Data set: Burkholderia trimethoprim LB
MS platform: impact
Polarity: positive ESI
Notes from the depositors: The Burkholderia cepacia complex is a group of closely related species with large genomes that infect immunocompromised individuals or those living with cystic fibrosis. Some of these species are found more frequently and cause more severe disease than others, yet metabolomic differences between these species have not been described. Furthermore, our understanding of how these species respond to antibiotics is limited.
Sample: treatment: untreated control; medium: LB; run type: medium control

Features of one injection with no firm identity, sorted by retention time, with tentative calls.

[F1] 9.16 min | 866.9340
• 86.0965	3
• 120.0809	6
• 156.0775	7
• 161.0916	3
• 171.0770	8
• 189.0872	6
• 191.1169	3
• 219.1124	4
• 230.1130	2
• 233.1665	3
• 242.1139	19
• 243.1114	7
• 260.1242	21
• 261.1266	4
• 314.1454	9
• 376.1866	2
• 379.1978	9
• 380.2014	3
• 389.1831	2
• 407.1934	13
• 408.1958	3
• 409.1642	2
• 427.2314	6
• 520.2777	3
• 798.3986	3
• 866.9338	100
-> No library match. No confident formula. By mass alone: 161.0916 C6H13N2O3+, 86.0965 C5H12N+.

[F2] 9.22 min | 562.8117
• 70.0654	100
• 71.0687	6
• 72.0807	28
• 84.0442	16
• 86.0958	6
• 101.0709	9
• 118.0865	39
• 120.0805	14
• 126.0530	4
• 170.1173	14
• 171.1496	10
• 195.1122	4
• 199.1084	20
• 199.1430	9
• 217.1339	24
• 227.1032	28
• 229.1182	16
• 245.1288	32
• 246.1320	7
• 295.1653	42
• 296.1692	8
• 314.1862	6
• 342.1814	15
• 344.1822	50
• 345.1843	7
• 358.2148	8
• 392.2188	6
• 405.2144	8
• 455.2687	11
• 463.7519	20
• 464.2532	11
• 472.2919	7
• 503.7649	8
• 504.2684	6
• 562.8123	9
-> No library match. No confident formula. By mass alone: 171.1496 C9H19N2O+, 118.0865 C5H12NO2+, 101.0709 C4H9N2O+, 86.0958 C5H12N+, 84.0442 C4H6NO+, 72.0807 C4H10N+, 70.0654 C4H8N+.

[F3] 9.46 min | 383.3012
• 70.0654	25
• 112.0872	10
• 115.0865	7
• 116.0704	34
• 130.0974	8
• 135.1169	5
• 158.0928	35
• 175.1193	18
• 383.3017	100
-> A weak lead: FA 14:1 amide of arginine, C20H38N4O3, [M+H]+.
Assigned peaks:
- 383.3017 = precursor
- 175.1193 = C6H15N4O2+
- 158.0928 = C6H12N3O2+
- 135.1169 = C10H15+
- 130.0974 = C5H12N3O+
- 116.0704 = C5H10NO2+
- 115.0865 = C5H11N2O+
- 112.0872 = C5H10N3+
- 70.0654 = C4H8N+

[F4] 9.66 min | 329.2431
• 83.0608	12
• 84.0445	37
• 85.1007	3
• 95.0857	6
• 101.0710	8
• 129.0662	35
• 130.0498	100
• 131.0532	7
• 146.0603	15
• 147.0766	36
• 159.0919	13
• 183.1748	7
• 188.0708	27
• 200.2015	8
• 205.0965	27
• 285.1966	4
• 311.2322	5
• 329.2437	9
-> [M+H]+ of C17H32N2O4; probably 5-amino-2-(dodecanoylamino)-5-oxopentanoic acid, CCCCCCCCCCCC(=O)NC(CCC(N)=O)C(=O)O or a near isomer. Class: Carboxylic acids and derivatives.
Assigned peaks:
- 329.2437 = precursor
- 311.2322 = C17H31N2O3+
- 200.2015 = C12H26NO+
- 183.1748 = C12H23O+
- 159.0919 = C10H11N2+
- 147.0766 = C5H11N2O3+
- 146.0603 = C9H8NO+
- 130.0498 = C5H8NO3+
- 129.0662 = C5H9N2O2+
- 101.0710 = C4H9N2O+
- 95.0857 = C7H11+
- 84.0445 = C4H6NO+
- 83.0608 = C4H7N2+
Structure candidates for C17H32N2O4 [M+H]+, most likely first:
- 5-amino-2-(dodecanoylamino)-5-oxopentanoic acid, CCCCCCCCCCCC(=O)NC(CCC(N)=O)C(=O)O 88%
- something else 12%

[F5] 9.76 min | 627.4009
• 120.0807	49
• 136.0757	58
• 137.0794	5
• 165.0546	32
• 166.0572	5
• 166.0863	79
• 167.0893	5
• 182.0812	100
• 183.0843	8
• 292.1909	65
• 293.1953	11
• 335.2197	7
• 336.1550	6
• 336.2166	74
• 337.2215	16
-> Best ion formula, uncertain: C36H55N2O7+.
Assigned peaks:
- 336.2166 = C19H30NO4+
- 292.1909 = C17H26NO3+
- 182.0812 = C9H12NO3+
- 166.0863 = C9H12NO2+
- 165.0546 = C9H9O3+
- 136.0757 = C8H10NO+

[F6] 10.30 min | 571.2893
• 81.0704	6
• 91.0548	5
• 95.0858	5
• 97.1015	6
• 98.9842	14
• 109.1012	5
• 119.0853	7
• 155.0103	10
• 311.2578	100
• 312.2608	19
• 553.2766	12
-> A weak lead: LPI 16:1, C25H47O12P, [M+H]+.
Assigned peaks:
- 553.2766 = C25H46O11P+
- 311.2578 = C19H35O3+
- 155.0103 = C3H8O5P+
- 119.0853 = C9H11+
- 109.1012 = C8H13+
- 98.9842 = H4O4P+
- 97.1015 = C7H13+
- 95.0858 = C7H11+
- 91.0548 = C7H7+
- 81.0704 = C6H9+

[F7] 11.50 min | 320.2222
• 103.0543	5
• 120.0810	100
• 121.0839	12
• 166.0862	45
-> Likely Phe-C10:0, CCCCCCCCCC(=O)NC(Cc1ccccc1)C(=O)O (C19H29NO3, [M+H]+). Class: Carboxylic acids and derivatives.
Assigned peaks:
- 166.0862 = C9H12NO2+ from *NC(Cc1ccccc1)C(=O)O
- 103.0543 = C8H7+
Structure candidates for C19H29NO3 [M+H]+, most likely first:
- Phe-C10:0, CCCCCCCCCC(=O)NC(Cc1ccccc1)C(=O)O 78%
- something else 22%

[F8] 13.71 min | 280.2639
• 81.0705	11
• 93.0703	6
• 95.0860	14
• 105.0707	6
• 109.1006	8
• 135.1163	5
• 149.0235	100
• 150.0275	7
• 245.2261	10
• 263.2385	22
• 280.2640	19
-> Best ion formula, uncertain: C18H34NO+. Some main peaks are unassigned, so the spectrum may be mixed.

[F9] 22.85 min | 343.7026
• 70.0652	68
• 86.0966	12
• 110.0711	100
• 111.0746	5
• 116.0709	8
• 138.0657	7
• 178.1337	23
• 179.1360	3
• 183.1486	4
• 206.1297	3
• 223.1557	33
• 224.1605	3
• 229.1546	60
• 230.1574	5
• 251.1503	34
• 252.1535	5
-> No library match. No confident formula. By mass alone: 138.0657 C6H8N3O+, 116.0709 C5H10NO2+, 110.0711 C5H8N3+, 86.0966 C5H12N+, 70.0652 C4H8N+.
